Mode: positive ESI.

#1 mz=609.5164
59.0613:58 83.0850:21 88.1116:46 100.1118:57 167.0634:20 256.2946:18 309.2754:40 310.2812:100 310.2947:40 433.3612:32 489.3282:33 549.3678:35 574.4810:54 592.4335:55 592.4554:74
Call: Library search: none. No formula scored well. Precursor loses H2O + NH3 to 574.4810. Fragments with one fitting formula: 100.1118 C6H14N+, 88.1116 C5H14N+, 83.0850 C6H11+, 59.0613 C2H7N2+. Observed at 176 s.

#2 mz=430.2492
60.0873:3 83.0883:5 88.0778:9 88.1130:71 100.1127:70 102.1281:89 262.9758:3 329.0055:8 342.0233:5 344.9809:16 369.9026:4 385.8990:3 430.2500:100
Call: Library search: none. Ranked ion formulas (unconfirmed): C27H32N3O2+ 0.13; C25H37NO3P+ 0.10. Fragments with one fitting formula: 102.1281 C6H16N+, 100.1127 C6H14N+, 88.1130 C5H14N+. Observed at 739 s.

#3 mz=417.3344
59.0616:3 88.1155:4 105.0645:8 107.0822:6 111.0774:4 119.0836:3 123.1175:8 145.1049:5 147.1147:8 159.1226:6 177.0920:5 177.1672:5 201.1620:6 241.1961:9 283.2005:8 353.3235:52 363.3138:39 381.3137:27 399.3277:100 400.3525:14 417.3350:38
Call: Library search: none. No formula scored well. Precursor loses 2 H2O to 381.3137. Fragments with one fitting formula: 123.1175 C9H15+. Observed at 190 s.

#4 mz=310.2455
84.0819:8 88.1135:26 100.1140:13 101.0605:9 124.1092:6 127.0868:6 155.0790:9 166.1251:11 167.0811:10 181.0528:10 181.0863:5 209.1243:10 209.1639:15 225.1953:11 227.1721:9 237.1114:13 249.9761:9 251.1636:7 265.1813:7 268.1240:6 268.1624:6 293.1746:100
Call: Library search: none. No formula scored well. Fragments with one fitting formula: 101.0605 C5H9O2+. Observed at 746 s.

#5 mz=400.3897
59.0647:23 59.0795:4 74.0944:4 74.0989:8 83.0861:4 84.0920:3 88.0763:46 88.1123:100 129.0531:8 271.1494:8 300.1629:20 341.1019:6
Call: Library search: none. No formula scored well. Fragments with one fitting formula: 88.1123 C5H14N+, 88.0763 C4H10NO+. Observed at 229 s.

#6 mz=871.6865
184.0734:11[C5H15NO4P+] 772.5867:13[C43H83NO8P+] 784.5831:100[C44H83NO8P+] 871.6793:3
Call: Tentative composition C49H96N2O8P+. Observed at 387 s.

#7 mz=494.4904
100.1181:8 322.3474:100[C22H44N+] 340.3585:49[C22H46NO+] 365.1911:7 420.3078:8 476.3520:65 477.2976:15 494.4854:12
Call: Tentative composition C32H64NO2+. Observed at 224 s.

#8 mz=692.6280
147.1141:4 161.1327:3 369.3500:100[C27H45+] 370.3529:24 371.3553:14 692.6264:36
Call: A weak lead: CE 20:3, C47H78O2, [M+NH4]+. Observed at 659 s.

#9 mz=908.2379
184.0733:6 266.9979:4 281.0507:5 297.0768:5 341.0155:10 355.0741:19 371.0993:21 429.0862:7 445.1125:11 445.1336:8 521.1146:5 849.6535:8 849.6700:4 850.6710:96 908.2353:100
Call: Reads as siloxane background ion. A better scan would help confirm this. Observed at 468 s.

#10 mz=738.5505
313.2740:6[C19H37O3+] 597.4841:100 692.5002:5 725.5535:17
Call: Likely the lipid HexCer 34:1;O3 (C40H77NO9, [M+Na]+). Another ion of the same compound would help confirm this. Observed at 357 s.

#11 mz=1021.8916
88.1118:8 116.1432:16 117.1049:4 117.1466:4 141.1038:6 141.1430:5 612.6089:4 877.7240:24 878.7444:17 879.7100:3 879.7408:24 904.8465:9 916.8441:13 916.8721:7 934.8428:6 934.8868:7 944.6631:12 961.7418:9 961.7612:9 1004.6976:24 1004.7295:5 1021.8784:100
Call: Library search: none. No formula scored well. Fragments with one fitting formula: 116.1432 C7H18N+, 88.1118 C5H14N+. Observed at 612 s.

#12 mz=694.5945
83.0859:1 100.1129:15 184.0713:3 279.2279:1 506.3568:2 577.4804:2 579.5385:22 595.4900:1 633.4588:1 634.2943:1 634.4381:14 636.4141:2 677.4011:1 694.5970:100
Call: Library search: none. No formula scored well. Fragments with one fitting formula: 100.1129 C6H14N+, 83.0859 C6H11+. Observed at 140 s.

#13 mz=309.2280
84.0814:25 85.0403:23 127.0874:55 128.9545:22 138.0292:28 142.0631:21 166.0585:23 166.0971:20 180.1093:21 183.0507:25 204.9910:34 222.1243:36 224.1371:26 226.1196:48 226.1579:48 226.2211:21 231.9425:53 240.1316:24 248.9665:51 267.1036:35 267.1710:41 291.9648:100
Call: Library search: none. No formula scored well. Fragments with one fitting formula: 166.0971 C8H12N3O+, 138.0292 C5H4N3O2+, 127.0874 C6H11N2O+, 85.0403 C3H5N2O+, 84.0814 C5H10N+. Observed at 715 s.

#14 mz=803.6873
59.0631:5 184.0736:5[C9H12O4+•] 413.2662:38[C21H37N2O6+] 473.3330:1 602.5103:1 686.6135:3 743.4588:7 743.6220:2[C47H83O6+] 750.4642:2 785.6526:1 786.6334:1 803.6865:100[precursor]
Call: Tentative composition C49H91N2O6+. Another ion of the same compound would help confirm this. Observed at 559 s.

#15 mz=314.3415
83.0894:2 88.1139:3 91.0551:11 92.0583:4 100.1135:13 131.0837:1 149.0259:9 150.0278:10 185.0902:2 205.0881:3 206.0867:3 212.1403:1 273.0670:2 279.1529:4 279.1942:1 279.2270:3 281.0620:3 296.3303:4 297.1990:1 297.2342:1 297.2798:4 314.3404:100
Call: Tentative composition C20H44NO+. Observed at 183 s.

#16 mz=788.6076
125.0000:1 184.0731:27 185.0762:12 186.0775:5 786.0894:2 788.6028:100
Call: The ion is C44H85NO8P+. Class: Glycerophospholipids. The selected precursor is its M+2 isotope peak. Observed at 408 s.

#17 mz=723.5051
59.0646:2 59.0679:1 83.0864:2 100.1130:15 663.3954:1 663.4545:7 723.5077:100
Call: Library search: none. No formula scored well. Fragments with one fitting formula: 100.1130 C6H14N+, 83.0864 C6H11+. Observed at 205 s.

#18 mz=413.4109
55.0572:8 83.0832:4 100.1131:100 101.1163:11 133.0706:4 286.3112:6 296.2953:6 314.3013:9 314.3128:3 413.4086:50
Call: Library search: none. Ranked ion formulas (unconfirmed): C25H53N2O2+ 0.14. Fragments with one fitting formula: 100.1131 C6H14N+. Observed at 172 s.

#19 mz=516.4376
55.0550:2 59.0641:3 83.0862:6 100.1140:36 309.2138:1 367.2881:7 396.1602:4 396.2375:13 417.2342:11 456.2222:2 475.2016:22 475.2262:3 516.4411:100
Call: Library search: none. No formula scored well. Fragments with one fitting formula: 83.0862 C6H11+, 55.0550 C4H7+. Observed at 190 s.

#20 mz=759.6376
184.0730:80[C5H15NO4P+] 185.0757:10 264.2697:5[C18H34N+] 378.3709:3 600.6064:25[C41H78NO+] 618.6167:100[C41H80NO2+] 698.5832:3 741.6273:14[C43H86N2O5P+]
Call: Tentative composition C43H88N2O6P+. Observed at 478 s.

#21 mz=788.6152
184.0733:14[C5H15NO4P+] 730.5369:100[C40H77NO8P+]
Call: A weak lead: PC 36:1, C44H86NO8P, [M+H]+. Observed at 333 s.

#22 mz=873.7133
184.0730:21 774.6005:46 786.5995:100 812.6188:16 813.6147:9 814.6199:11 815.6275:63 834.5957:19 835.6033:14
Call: Tentative composition C49H97N2O10+. Observed at 420 s.

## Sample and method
Sample origin: Homo sapiens
Study design: Plasma untargeted metabolomics and lipidomics of scleroderma patients at low or high risk of pulmonary arterial hypertension (PAH) compared with healthy controls. High-risk patients underwent catheterization and were classed as normal, borderline or PAH. Blood was drawn at rest and at peak exercise.
Material: plasma
Clinical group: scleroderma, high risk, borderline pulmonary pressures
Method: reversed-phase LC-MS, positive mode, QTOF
Treatment: peak exercise
Dataset: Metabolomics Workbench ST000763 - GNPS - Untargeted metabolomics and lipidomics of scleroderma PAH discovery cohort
